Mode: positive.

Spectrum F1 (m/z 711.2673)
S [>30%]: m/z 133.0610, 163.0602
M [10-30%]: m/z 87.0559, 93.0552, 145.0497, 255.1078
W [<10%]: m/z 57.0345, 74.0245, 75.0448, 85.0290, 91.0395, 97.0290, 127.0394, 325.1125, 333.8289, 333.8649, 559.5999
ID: By mass alone: 145.0497 C6H9O4+, 127.0394 C6H7O3+, 93.0552 C3H9O3+, 91.0395 C3H7O3+, 87.0559 C3H7N2O+, 85.0290 C4H5O2+. Formula: undetermined. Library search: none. Observed at 1.8 min.

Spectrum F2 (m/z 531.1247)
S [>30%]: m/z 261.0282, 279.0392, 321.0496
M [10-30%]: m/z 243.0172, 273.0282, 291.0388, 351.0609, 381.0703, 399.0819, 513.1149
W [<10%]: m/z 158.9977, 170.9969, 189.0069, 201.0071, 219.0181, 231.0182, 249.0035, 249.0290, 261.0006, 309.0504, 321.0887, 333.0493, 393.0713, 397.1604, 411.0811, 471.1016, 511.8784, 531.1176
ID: Losses from the precursor: H2O to 513.1149, C5H8O4 to 399.0819, C6H12O6 to 351.0609. Formula candidates: C16H29N4O12P2+ (score 0.36, explains 97%). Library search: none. Observed at 1.9 min.

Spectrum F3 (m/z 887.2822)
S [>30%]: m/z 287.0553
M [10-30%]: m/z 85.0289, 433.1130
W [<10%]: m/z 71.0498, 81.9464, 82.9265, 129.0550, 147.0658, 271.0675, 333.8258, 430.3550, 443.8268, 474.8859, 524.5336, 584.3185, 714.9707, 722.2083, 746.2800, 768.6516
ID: Tentatively Astrasikokioside I, CC1OC(OCC2OC(Oc3c(-c4ccc(O)cc4)oc4cc(OC5OC(C)C(O)C(O)C5O)cc(O)c4c3=O)C(OC3OC(C)C(O)C(O)C3O)C(O)C2O)C(O)C(O)C1O or a related isomer (C39H50O23, [M+H]+). Class: Flavonoids. Observed at 2.5 min.
Structure candidates for C39H50O23 [M+H]+, most likely first: 27% Astrasikokioside I, CC1OC(OCC2OC(Oc3c(-c4ccc(O)cc4)oc4cc(OC5OC(C)C(O)C(O)C5O)cc(O)c4c3=O)C(OC3OC(C)C(O)C(O)C3O)C(O)C2O)C(O)C(O)C1O; 7% Kaempferol 3-isorhamninoside-7-rhamnoside, CC1OC(Oc2cc(O)c3c(=O)c(OC4OC(COC5OC(C)C(OC6OC(C)C(O)C(O)C6O)C(O)C5O)C(O)C(O)C4O)c(-c4ccc(O)cc4)oc3c2)C(O)C(O)C1O; 4% CC1OC(Oc2cc(O)c3c(=O)c(OC4OC(COC5OC(C)C(O)C(O)C5OC5OC(C)C(O)C(O)C5O)C(O)C(O)C4O)c(-c4ccc(O)cc4)oc3c2)C(O)C(O)C1O; 62% not listed
Assigned peaks: m/z 71.0498 C4H7O+; m/z 85.0289 C4H5O2+; m/z 129.0550 C6H9O3+; m/z 287.0553 C15H11O6+; m/z 433.1130 C21H21O10+

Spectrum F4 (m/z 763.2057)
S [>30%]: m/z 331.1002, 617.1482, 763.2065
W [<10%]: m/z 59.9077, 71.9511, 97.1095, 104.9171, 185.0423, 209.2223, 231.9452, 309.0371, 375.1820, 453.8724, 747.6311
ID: Tentatively CC1OC(Oc2c(-c3ccc(O)cc3)oc3cc(OC4OC(CO)C(O)C(O)C4OC4OC(C)C(O)C(O)C4O)cc(O)c3c2=O)C(O)C(O)C1O or a related isomer (C33H40O19, [M+Na]+). Class: Flavonoids. Observed at 3.7 min.
Structure candidates for C33H40O19 [M+Na]+, most likely first: 29% CC1OC(Oc2c(-c3ccc(O)cc3)oc3cc(OC4OC(CO)C(O)C(O)C4OC4OC(C)C(O)C(O)C4O)cc(O)c3c2=O)C(O)C(O)C1O; 23% Kaempferol-3-Glucoside-2''-Rhamnoside-7-Rhamnoside, CC1OC(Oc2cc(O)c3c(=O)c(OC4OC(CO)C(O)C(O)C4OC4OC(C)C(O)C(O)C4O)c(-c4ccc(O)cc4)oc3c2)C(O)C(O)C1O; 19% Kaempferol-3-O-robinoside-7-O-rhamnoside, CC1OC(OCC2OC(Oc3c(-c4ccc(O)cc4)oc4cc(OC5OC(C)C(O)C(O)C5O)cc(O)c4c3=O)C(O)C(O)C2O)C(O)C(O)C1O; 29% not listed
Assigned peaks: m/z 185.0423 C6H10NaO5+; m/z 309.0371 C15H10NaO6+; m/z 331.1002 C12H20NaO9+; m/z 617.1482 C27H30NaO15+; m/z 763.2065 C33H40NaO19+ precursor

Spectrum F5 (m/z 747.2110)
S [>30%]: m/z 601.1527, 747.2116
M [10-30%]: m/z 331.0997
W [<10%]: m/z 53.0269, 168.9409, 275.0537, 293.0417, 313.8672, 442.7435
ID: C33H40NaO18+; most likely C33H40O18 as [M+Na]+. No structure assigned. Observed at 3.8 min.
Structure candidates for C33H40O18 [M+Na]+, most likely first: 10% CC1OC(Oc2cc(O)c3c(=O)c(-c4ccc(OC5OC(CO)C(O)C(O)C5OC5OC(C)C(O)C(O)C5O)cc4)coc3c2)C(O)C(O)C1O; 5% CC1OC(Oc2ccc3c(=O)c(OC4OC(CO)C(O)C(O)C4OC4OC(C)C(O)C(O)C4O)c(-c4ccc(O)cc4)oc3c2)C(O)C(O)C1O; 85% not listed
Assigned peaks: m/z 275.0537 C12H12NaO6+; m/z 331.0997 C12H20NaO9+; m/z 601.1527 C27H30NaO14+; m/z 747.2116 C33H40NaO18+ precursor

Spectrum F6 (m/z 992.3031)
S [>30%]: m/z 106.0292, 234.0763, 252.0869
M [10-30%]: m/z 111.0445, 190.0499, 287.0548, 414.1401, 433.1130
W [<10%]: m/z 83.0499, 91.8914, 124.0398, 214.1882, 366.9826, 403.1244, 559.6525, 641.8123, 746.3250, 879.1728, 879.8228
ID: C45H54NO24+; most likely C45H53NO24 as [M+H]+. No structure assigned. Observed at 3.9 min.
Assigned peaks: m/z 106.0292 C6H4NO+; m/z 111.0445 C6H7O2+; m/z 124.0398 C6H6NO2+; m/z 190.0499 C10H8NO3+; m/z 234.0763 C12H12NO4+; m/z 252.0869 C12H14NO5+; m/z 287.0548 C15H11O6+; m/z 414.1401 C18H24NO10+; m/z 433.1130 C21H21O10+

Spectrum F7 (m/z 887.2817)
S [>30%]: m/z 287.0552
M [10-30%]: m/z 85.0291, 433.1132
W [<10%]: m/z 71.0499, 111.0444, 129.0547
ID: Tentatively Astrasikokioside I, CC1OC(OCC2OC(Oc3c(-c4ccc(O)cc4)oc4cc(OC5OC(C)C(O)C(O)C5O)cc(O)c4c3=O)C(OC3OC(C)C(O)C(O)C3O)C(O)C2O)C(O)C(O)C1O or a related isomer (C39H50O23, [M+H]+). Class: Flavonoids. Observed at 4.0 min.
Structure candidates for C39H50O23 [M+H]+, most likely first: 27% Astrasikokioside I, CC1OC(OCC2OC(Oc3c(-c4ccc(O)cc4)oc4cc(OC5OC(C)C(O)C(O)C5O)cc(O)c4c3=O)C(OC3OC(C)C(O)C(O)C3O)C(O)C2O)C(O)C(O)C1O; 7% Kaempferol 3-isorhamninoside-7-rhamnoside, CC1OC(Oc2cc(O)c3c(=O)c(OC4OC(COC5OC(C)C(OC6OC(C)C(O)C(O)C6O)C(O)C5O)C(O)C(O)C4O)c(-c4ccc(O)cc4)oc3c2)C(O)C(O)C1O; 4% CC1OC(Oc2cc(O)c3c(=O)c(OC4OC(COC5OC(C)C(O)C(O)C5OC5OC(C)C(O)C(O)C5O)C(O)C(O)C4O)c(-c4ccc(O)cc4)oc3c2)C(O)C(O)C1O; 62% not listed
Assigned peaks: m/z 71.0499 C4H7O+; m/z 85.0291 C4H5O2+; m/z 129.0547 C6H9O3+; m/z 287.0552 C15H11O6+; m/z 433.1132 C21H21O10+

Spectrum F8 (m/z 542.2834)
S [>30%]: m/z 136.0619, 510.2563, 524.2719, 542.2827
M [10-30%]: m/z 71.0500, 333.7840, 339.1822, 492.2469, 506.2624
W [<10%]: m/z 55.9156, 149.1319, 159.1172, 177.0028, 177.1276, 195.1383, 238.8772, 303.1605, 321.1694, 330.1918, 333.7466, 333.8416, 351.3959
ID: Losses from the precursor: 2 H2O to 506.2624. By mass alone: 159.1172 C12H15+, 136.0619 C5H6N5+. Formula: undetermined. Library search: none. Observed at 4.2 min.

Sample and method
Source: Melilotus officinalis
Acquired on: Orbitrap Fusion
Run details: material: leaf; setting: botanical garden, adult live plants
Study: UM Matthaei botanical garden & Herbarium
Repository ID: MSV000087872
